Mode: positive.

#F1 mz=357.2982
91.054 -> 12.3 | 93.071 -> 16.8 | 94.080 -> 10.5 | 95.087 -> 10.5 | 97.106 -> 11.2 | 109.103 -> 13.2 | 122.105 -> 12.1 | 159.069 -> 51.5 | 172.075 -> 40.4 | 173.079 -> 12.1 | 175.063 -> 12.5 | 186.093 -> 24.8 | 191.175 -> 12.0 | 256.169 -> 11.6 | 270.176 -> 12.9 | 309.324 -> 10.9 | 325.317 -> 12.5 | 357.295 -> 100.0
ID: Tentative composition C21H41O4+. A better scan would help confirm this. RT 8.7 min.

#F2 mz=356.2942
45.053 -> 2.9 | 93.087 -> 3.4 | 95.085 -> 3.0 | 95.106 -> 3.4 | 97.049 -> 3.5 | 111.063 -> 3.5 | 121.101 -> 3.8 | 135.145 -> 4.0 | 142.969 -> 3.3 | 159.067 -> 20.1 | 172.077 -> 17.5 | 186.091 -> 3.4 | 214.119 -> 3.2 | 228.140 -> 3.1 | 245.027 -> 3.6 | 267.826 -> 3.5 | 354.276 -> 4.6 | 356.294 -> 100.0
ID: Tentative composition C24H38NO+. RT 8.7 min.

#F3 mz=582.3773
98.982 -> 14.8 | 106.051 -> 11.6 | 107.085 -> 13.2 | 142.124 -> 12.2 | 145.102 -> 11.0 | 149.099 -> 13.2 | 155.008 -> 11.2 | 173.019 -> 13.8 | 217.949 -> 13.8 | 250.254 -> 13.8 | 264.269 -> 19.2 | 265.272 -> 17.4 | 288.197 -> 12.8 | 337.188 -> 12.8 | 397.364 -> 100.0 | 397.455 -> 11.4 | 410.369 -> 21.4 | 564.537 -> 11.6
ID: Tentative composition C28H57NO9P+. RT 8.7 min.

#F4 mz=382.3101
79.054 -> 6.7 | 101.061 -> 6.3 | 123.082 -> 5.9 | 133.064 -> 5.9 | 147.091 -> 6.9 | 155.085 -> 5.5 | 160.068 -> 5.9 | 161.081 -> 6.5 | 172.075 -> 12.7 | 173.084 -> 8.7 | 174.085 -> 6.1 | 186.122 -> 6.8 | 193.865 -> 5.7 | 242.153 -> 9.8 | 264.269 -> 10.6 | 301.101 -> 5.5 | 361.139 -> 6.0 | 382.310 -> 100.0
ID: Low-mass fragments fit 155.085 C12H11+, 101.061 C5H9O2+. No confident formula. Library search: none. RT 8.8 min.

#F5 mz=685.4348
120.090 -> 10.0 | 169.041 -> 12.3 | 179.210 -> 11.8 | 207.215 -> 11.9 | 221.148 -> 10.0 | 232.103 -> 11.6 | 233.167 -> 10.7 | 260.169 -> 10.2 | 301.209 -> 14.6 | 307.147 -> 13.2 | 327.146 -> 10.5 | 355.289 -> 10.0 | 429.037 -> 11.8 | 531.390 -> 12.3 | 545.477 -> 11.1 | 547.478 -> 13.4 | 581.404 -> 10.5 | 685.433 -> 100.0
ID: Composition C42H63NaO4P+; not identified further. This ion alone may not settle the call. RT 9.0 min.

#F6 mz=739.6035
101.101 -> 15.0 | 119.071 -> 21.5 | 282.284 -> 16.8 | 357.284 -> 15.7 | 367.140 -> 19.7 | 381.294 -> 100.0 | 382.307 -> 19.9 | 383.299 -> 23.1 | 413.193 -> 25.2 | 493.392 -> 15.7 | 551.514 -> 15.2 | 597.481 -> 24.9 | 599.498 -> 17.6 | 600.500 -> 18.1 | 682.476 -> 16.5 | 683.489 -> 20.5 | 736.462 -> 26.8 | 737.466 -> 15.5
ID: Composition C42H84NaO8+; not identified further. A better scan would help confirm this. Some main peaks are unassigned, so the spectrum may be mixed. RT 9.1 min.

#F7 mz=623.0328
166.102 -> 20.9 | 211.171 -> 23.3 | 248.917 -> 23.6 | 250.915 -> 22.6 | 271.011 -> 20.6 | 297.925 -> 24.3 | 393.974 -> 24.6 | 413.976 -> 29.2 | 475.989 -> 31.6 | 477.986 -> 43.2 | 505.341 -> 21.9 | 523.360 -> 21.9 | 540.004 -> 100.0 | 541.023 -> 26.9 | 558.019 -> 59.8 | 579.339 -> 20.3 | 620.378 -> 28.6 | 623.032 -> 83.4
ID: No confident formula. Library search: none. RT 9.1 min.

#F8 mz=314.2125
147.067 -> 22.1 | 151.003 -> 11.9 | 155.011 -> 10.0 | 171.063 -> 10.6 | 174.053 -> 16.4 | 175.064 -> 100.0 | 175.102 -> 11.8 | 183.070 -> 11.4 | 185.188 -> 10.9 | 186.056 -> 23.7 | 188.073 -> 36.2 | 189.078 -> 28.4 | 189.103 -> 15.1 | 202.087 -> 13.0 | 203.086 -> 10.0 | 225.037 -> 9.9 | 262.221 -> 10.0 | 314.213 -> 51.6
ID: C20H28NO2+; most likely C20H27NO2 as [M+H]+. No structure assigned. (p = 0.84). RT 9.1 min.
Possible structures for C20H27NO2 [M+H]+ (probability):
1-hydroxy-2-[(Z)-undec-4-enyl]quinolin-4-one, CCCCCCC=CCCCc1cc(=O)c2ccccc2n1O, p=0.18
1-methoxy-3-methyl-2-[(E)-non-2-enyl]quinolin-4-one, CCCCCCC=CCc1c(C)c(=O)c2ccccc2n1OC, p=0.05
not listed, p=0.77
Assigned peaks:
186.056: C11H8NO2+ (loss of C9H20)
202.087: C12H12NO2+ (loss of C8H16)
314.213: precursor

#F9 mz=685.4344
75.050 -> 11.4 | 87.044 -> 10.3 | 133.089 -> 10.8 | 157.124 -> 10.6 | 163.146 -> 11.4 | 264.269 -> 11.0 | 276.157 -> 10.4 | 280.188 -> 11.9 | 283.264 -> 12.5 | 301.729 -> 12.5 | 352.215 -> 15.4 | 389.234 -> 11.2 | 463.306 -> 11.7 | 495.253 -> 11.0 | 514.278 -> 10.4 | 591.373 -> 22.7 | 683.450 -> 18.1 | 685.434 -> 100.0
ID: Composition C42H63NaO4P+; not identified further. This ion alone may not settle the call. RT 9.5 min.

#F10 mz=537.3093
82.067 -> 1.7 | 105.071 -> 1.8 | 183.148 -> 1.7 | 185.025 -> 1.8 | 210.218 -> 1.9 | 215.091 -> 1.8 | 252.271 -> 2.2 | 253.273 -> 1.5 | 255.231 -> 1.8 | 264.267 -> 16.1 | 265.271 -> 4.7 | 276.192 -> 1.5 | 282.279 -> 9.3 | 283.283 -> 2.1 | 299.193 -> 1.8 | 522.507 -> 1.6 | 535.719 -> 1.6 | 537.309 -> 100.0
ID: Tentative composition C33H42N2NaO3+. This ion alone may not settle the call. RT 9.6 min.

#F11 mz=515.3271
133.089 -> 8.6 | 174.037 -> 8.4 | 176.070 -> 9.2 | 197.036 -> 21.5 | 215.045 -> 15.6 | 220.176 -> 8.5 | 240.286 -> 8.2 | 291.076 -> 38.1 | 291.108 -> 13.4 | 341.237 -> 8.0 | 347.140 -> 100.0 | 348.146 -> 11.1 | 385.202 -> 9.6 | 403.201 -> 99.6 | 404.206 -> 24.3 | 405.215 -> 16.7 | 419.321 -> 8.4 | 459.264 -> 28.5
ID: C31H48O4P+; most likely C31H47O4P as [M+H]+. No structure assigned. (p = 0.82). RT 9.6 min.
Possible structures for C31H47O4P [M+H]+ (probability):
CC(=O)CP(=O)(Oc1ccc(C(C)(C)C)cc1C(C)(C)C)Oc1ccc(C(C)(C)C)cc1C(C)(C)C (in silico), p=0.06
CC(C)(C)c1cc2c(c(C(C)(C)C)c1)OP(=O)(O)Oc1c(cc(C(C)(C)C)cc1C(C)(C)C)CCC2, p=0.06
not listed, p=0.88
Assigned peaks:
197.036: C9H10O3P+
215.045: C9H12O4P+
291.076: C15H16O4P+
347.140: C19H24O4P+ (loss of C12H24)
403.201: C23H32O4P+ (loss of C8H16)
459.264: C27H40O4P+ (loss of C4H8)

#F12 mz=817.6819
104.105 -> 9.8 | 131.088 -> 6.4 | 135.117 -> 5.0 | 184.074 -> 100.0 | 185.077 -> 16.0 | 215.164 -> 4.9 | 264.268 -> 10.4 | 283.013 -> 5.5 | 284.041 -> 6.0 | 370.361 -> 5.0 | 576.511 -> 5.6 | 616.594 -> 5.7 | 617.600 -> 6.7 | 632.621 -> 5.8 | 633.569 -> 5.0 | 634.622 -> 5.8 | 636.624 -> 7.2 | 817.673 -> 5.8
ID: Tentative composition C46H94N2O7P+. (p = 0.75). RT 9.7 min.
Assigned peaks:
135.117: C10H15+
184.074: C5H15NO4P+
215.164: C12H23O3+
264.268: C18H34N+
576.511: C33H71NO4P+
817.673: precursor

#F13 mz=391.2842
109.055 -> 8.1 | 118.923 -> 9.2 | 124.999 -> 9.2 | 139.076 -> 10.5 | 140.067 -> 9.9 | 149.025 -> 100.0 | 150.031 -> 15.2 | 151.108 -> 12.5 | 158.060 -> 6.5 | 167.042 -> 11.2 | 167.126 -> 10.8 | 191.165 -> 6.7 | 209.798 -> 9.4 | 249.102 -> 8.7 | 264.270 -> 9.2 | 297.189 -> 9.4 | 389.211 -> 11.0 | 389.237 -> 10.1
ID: Composition C24H39O4+; not identified further. Some main peaks are unassigned, so the spectrum may be mixed. RT 9.8 min.

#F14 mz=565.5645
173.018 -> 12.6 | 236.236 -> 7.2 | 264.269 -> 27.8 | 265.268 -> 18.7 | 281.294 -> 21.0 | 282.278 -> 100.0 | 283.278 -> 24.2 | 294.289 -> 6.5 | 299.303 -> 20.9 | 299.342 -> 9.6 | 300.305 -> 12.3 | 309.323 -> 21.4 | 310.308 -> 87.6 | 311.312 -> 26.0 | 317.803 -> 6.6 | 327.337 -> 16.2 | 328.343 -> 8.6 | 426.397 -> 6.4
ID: Tentatively N-[2-(hexadecanoylamino)ethyl]octadecanamide, CCCCCCCCCCCCCCCCCC(=O)NCCNC(=O)CCCCCCCCCCCCCCC or a related isomer (C36H72N2O2, [M+H]+). (p = 0.70). RT 10.2 min.
Possible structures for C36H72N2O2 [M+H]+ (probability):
N-[2-(hexadecanoylamino)ethyl]octadecanamide, CCCCCCCCCCCCCCCCCC(=O)NCCNC(=O)CCCCCCCCCCCCCCC, p=0.70
not listed, p=0.30
Assigned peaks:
236.236: C16H30N+
264.269: C18H34N+
281.294: C18H37N2+
282.278: C18H36NO+
299.342: C19H43N2+
310.308: C20H40NO+
327.337: C20H43N2O+

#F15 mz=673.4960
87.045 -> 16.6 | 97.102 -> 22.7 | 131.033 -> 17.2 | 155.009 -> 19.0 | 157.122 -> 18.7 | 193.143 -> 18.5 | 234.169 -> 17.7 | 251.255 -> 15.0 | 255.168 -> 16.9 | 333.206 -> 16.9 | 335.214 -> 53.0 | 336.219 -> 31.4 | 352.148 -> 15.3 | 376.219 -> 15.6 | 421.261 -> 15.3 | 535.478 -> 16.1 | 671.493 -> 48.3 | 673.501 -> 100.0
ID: Low-mass fragments fit 97.102 C7H13+, 87.045 C4H7O2+. No confident formula. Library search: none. RT 10.3 min.

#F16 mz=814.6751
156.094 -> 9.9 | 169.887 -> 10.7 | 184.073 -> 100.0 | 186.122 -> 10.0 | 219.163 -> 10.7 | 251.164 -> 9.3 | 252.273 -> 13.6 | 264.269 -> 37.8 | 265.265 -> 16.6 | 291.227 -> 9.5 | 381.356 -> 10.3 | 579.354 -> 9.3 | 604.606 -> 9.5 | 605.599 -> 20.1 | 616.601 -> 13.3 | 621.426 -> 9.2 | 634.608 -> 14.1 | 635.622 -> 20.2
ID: Precursor loses C6H12O6 to 634.608. No confident formula. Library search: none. RT 10.3 min.

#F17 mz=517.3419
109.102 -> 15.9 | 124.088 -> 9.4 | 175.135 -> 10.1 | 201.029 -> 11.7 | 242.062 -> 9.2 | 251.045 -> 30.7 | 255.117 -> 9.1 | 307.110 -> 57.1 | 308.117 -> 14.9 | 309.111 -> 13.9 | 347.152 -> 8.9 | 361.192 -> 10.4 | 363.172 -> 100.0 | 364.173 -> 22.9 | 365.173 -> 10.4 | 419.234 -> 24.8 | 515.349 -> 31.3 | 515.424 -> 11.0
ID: C31H50O4P+; most likely C31H49O4P as [M+H]+. No structure assigned. A better scan would help confirm this. (p = 0.88). RT 10.3 min.
Possible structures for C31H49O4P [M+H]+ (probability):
CC(C)OP(=O)(Oc1ccc(C(C)(C)C)cc1C(C)(C)C)Oc1ccc(C(C)(C)C)cc1C(C)(C)C (in silico), p=0.13
CCCOP(=O)(Oc1ccc(C(C)(C)C)cc1C(C)(C)C)Oc1ccc(C(C)(C)C)cc1C(C)(C)C (in silico), p=0.06
not listed, p=0.81
Assigned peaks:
109.102: C8H13+
251.045: C12H12O4P+
255.117: C20H15+
307.110: C16H20O4P+
361.192: C21H30O3P+ (loss of C10H20O)
363.172: C20H28O4P+ (loss of C11H22)
419.234: C24H36O4P+ (loss of C7H14)

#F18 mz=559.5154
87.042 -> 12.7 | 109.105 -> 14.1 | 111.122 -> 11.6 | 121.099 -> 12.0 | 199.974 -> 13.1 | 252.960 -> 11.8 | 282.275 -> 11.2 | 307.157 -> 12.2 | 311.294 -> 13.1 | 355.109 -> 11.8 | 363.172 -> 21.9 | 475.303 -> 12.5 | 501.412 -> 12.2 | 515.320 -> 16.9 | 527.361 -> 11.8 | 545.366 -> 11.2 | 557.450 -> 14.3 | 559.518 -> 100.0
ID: Tentative composition C34H68N2NaO2+. This ion alone may not settle the call. Some main peaks are unassigned, so the spectrum may be mixed. RT 10.4 min.

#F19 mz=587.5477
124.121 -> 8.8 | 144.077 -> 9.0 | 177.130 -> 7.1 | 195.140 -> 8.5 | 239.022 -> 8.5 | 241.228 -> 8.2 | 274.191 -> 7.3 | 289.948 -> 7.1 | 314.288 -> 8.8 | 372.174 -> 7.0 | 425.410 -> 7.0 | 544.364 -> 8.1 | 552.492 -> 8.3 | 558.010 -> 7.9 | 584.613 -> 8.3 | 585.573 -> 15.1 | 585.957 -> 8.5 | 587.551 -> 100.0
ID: Composition C36H72N2NaO2+; not identified further. This ion alone may not settle the call. RT 10.5 min.

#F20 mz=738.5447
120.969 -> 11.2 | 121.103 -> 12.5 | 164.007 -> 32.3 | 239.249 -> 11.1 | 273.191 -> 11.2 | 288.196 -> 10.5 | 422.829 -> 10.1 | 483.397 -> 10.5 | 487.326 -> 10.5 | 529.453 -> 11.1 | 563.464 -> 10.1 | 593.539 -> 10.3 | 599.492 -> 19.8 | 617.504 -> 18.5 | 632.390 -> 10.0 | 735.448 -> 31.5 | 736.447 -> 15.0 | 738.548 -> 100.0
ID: Composition C40H77NNaO9+; not identified further. This ion alone may not settle the call. RT 10.6 min.

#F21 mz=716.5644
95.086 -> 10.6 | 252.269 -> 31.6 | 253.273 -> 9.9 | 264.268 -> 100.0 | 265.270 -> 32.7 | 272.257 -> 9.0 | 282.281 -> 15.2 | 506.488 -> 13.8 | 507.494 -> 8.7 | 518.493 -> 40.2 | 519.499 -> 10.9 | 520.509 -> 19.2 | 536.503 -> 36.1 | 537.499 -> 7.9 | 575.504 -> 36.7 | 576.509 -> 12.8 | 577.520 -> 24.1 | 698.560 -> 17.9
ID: A weak lead: HexCer 34:1;O3, C40H77NO9, [M+H]+. (p = 0.68). RT 10.6 min.
Assigned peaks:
95.086: C7H11+
252.269: C17H34N+
264.268: C18H34N+
272.257: C16H34NO2+
282.281: C18H36NO+
507.494: C37H63+
518.493: C34H64NO2+ (loss of C6H14O7)
520.509: C34H66NO2+ (loss of C6H12O7)
536.503: C34H66NO3+ (loss of C6H12O6)
537.499: C38H65O+ (loss of C2H13NO8)
575.504: C37H67O4+ (loss of C3H11NO5)
577.520: C37H69O4+ (loss of C3H9NO5)
698.560: C40H76NO8+ (loss of H2O)

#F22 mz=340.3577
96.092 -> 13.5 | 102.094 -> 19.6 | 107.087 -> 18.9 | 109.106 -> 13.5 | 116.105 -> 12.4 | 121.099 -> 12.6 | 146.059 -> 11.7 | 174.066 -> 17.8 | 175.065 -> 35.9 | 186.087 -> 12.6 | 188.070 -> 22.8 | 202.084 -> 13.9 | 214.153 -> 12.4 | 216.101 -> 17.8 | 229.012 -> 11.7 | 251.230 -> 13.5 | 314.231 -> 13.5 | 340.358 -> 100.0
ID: Tentative composition C22H46NO+. A better scan would help confirm this. Some main peaks are unassigned, so the spectrum may be mixed. RT 10.7 min.

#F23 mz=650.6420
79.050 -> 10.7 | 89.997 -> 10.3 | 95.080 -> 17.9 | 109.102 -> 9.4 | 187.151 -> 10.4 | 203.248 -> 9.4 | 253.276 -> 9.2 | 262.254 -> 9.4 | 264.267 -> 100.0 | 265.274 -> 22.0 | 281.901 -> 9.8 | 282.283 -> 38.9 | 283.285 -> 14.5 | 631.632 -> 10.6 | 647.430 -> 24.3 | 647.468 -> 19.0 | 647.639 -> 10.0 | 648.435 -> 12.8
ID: Likely the lipid Cer 42:1;O2 (C42H83NO3, [M+H]+). RT 10.7 min.

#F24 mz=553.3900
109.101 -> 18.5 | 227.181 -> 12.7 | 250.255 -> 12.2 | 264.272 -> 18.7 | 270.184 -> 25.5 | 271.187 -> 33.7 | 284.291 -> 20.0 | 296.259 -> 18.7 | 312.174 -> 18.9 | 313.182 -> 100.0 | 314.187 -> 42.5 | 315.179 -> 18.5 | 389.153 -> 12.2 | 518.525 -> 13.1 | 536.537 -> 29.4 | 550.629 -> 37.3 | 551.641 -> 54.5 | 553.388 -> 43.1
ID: Tentative composition C33H54NaO5+. A better scan would help confirm this. Some main peaks are unassigned, so the spectrum may be mixed. RT 10.9 min.

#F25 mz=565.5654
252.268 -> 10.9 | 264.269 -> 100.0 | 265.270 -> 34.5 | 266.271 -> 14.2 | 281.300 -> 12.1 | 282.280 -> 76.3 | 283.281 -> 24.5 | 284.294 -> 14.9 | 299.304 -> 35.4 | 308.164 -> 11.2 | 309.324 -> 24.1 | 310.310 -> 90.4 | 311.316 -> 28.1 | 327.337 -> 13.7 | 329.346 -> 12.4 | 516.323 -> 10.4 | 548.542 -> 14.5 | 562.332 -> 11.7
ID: Tentatively N-[2-(hexadecanoylamino)ethyl]octadecanamide, CCCCCCCCCCCCCCCCCC(=O)NCCNC(=O)CCCCCCCCCCCCCCC or a related isomer (C36H72N2O2, [M+H]+). (p = 0.62). RT 10.9 min.
Possible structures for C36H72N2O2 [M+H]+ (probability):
N-[2-(hexadecanoylamino)ethyl]octadecanamide, CCCCCCCCCCCCCCCCCC(=O)NCCNC(=O)CCCCCCCCCCCCCCC, p=0.62
not listed, p=0.38
Assigned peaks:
252.268: C17H34N+
264.269: C18H34N+
282.280: C18H36NO+
284.294: C18H38NO+
299.304: C18H39N2O+
310.310: C20H40NO+
327.337: C20H43N2O+
548.542: C36H70NO2+ (loss of NH3)

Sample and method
Study organism: Homo sapiens
MS platform: maXis
Preparation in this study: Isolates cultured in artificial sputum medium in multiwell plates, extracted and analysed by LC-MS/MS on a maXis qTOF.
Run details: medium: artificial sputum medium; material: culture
Title: CF Strains ASM Media
